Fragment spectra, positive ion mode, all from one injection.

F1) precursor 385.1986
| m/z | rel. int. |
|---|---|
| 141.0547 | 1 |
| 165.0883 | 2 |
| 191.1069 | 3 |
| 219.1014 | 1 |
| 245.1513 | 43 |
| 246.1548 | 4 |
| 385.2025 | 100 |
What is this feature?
No confident match or formula. RT 4.1 min.

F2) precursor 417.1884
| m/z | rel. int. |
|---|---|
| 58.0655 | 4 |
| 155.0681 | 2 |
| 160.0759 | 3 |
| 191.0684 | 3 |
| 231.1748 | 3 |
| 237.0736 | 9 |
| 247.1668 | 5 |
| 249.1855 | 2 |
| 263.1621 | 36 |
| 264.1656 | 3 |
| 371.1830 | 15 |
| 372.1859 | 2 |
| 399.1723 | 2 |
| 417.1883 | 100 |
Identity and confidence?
Likely formula C21H30O7 ([M+Na]+, ion C21H30NaO7+). (p = 0.88). RT 4.1 min.
Annotated peaks: m/z 417.1883 C21H30NaO7+ precursor | m/z 371.1830 C20H28NaO5+ (loss of CH2O2) | m/z 263.1621 C14H24NaO3+ | m/z 249.1855 C16H25O2+ | m/z 247.1668 C14H24NaO2+ | m/z 237.0736 C10H14NaO5+ | m/z 231.1748 C16H23O+ | m/z 191.0684 C9H12NaO3+ | m/z 155.0681 C6H12NaO3+

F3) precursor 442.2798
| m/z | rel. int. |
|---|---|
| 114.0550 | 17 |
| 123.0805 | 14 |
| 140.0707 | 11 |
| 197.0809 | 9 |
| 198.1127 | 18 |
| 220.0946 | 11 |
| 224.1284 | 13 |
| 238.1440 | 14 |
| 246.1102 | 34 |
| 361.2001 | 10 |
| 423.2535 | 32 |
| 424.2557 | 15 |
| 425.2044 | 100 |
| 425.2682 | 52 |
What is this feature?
Tentative composition C23H40NO7+. This scan alone may not settle the call. RT 4.1 min.

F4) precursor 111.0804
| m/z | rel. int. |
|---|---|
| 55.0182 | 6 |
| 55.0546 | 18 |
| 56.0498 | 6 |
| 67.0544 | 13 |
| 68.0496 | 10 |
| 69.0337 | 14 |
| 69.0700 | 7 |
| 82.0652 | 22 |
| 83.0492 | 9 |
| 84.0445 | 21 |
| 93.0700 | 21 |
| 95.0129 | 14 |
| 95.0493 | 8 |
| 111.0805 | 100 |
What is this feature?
Losses from the precursor: H2O to 93.0700, C2H4 to 83.0492, C2H2O to 69.0700, C3H6 to 69.0337. By mass alone: 95.0493 C6H7O+, 93.0700 C7H9+, 83.0492 C5H7O+, 82.0652 C5H8N+, 69.0700 C5H9+, 69.0337 C4H5O+, 68.0496 C4H6N+, 67.0544 C5H7+, 56.0498 C3H6N+, 55.0546 C4H7+, 55.0182 C3H3O+. RT 4.1 min.

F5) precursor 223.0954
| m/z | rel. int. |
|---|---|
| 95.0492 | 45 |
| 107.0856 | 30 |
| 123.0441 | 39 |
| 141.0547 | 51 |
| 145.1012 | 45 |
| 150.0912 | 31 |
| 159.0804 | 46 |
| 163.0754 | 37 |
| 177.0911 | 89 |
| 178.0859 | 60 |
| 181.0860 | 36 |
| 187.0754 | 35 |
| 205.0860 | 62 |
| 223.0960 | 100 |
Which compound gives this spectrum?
Losses from the precursor: H2O to 205.0860, CH2O2 to 177.0911, C2H4O2 to 163.0754, CH2O2 + H2O to 159.0804. By mass alone: 150.0912 C9H12NO+, 145.1012 C11H13+, 141.0547 C7H9O3+, 123.0441 C7H7O2+, 107.0856 C8H11+, 95.0492 C6H7O+. RT 4.1 min.

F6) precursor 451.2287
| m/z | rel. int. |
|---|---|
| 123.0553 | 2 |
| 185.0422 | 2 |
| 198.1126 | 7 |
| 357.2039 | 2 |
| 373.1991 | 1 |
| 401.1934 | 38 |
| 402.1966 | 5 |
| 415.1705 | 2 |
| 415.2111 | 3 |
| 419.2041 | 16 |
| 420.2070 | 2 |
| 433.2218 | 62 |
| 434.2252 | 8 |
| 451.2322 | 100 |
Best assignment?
Likely formula C22H36O8 ([M+Na]+, ion C22H36NaO8+). RT 4.1 min.

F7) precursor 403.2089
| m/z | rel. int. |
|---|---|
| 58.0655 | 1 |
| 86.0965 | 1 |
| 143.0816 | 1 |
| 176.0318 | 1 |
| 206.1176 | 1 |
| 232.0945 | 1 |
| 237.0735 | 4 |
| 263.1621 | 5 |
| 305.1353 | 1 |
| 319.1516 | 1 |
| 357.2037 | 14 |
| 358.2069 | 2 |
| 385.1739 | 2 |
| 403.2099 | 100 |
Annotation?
Likely formula C21H32O6 ([M+Na]+, ion C21H32NaO6+). (p = 0.89). RT 4.1 min.
Annotated peaks: m/z 403.2099 C21H32NaO6+ precursor | m/z 357.2037 C20H30NaO4+ (loss of CH2O2) | m/z 319.1516 C16H24NaO5+ (loss of C5H8O) | m/z 305.1353 C15H22NaO5+ (loss of C6H10O) | m/z 263.1621 C14H24NaO3+ | m/z 237.0735 C10H14NaO5+

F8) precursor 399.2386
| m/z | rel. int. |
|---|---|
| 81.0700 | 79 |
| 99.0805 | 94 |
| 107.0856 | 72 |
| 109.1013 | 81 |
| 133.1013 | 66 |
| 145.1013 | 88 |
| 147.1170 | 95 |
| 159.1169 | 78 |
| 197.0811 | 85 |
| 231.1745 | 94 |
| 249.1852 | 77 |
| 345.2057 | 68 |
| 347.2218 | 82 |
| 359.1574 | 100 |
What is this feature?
Ion formula C21H35O7+; adduct and structure open. Another ion of the same compound would help confirm this. (p = 0.90). RT 4.1 min.
Annotated peaks: m/z 345.2057 C21H29O4+ (loss of 3 H2O) | m/z 249.1852 C16H25O2+ | m/z 231.1745 C16H23O+ | m/z 197.0811 C10H13O4+ | m/z 159.1169 C12H15+ | m/z 147.1170 C11H15+ | m/z 145.1013 C11H13+ | m/z 133.1013 C10H13+ | m/z 109.1013 C8H13+ | m/z 107.0856 C8H11+ | m/z 99.0805 C6H11O+ | m/z 81.0700 C6H9+

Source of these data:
Organism: Alternaria
Acquired on: Q Exactive
Preparation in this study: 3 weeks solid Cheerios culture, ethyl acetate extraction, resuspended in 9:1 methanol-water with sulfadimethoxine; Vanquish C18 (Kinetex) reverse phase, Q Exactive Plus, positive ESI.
Time: 3 weeks
Method: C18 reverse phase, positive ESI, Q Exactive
Extract: ethyl acetate
Material: fungal culture extract
Project: Chemical and Genetic Fungal Diversity
MassIVE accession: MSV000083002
